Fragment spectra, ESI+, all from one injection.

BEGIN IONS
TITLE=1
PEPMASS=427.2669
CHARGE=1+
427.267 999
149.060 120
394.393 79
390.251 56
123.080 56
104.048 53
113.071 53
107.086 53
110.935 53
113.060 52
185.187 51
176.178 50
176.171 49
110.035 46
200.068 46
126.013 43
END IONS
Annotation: Tentative composition C21H40NaO7+. This ion alone may not settle the call. RT = 4.2 min

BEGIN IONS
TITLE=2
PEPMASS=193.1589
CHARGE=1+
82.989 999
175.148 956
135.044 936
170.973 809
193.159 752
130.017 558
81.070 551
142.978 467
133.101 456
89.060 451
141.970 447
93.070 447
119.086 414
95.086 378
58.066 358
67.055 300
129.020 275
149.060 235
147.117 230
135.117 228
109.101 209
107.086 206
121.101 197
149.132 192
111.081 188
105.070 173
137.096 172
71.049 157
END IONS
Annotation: The ion is C13H21O+. This scan alone may not settle the call. RT = 4.2 min

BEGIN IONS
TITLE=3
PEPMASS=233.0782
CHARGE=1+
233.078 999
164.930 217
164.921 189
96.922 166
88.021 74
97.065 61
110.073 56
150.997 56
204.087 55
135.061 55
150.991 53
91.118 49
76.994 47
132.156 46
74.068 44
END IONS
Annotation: Likely inorganic or metal-containing ion. This scan alone may not settle the call. RT = 4.2 min

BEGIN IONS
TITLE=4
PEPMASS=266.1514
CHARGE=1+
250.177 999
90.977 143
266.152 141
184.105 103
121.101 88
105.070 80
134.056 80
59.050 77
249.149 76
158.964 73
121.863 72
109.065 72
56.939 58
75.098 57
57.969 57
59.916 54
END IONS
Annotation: Tentative composition C13H25KNO2+. This ion alone may not settle the call. Some main peaks are unassigned, so the spectrum may be mixed. RT = 4.2 min

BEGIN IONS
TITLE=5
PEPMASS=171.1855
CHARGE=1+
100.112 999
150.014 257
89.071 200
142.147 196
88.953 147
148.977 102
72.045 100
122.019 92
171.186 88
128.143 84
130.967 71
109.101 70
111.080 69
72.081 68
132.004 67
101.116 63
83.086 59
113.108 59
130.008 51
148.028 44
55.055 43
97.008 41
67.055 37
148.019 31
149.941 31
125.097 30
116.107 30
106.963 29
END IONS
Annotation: Likely formula C10H22N2 ([M+H]+, ion C10H23N2+). RT = 4.2 min.
Annotated peaks: m/z 55.055 C4H7+; m/z 72.081 C4H10N+ loss of C6H13N; m/z 83.086 C6H11+ loss of C4H12N2; m/z 100.112 C6H14N+ loss of C4H9N; m/z 113.108 C6H13N2+ loss of C4H10; m/z 128.143 C8H18N+ loss of C2H5N; m/z 171.186 precursor

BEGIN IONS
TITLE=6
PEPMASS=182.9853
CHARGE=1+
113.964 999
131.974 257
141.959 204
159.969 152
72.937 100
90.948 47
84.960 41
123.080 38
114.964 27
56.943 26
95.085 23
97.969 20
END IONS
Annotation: Likely inorganic or metal-containing ion. RT = 4.2 min

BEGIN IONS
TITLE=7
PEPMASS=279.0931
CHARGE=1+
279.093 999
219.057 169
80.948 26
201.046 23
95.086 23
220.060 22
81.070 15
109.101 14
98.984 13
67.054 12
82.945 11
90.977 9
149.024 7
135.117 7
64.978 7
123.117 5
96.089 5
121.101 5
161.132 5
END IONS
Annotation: Tentative composition C18H16OP+. RT = 4.2 min

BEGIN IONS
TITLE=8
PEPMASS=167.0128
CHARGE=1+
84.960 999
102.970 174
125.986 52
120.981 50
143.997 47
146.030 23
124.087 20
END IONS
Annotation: Likely inorganic or metal-containing ion. RT = 4.2 min

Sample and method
Organism or sample type: Homo sapiens
Mass spectrometer: Q Exactive
Preparation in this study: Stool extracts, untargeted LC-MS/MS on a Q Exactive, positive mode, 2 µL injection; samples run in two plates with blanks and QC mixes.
Material: stool
Clinical group: schizophrenia
Method: positive mode, Q Exactive
Project: Schizophrenia and aging study
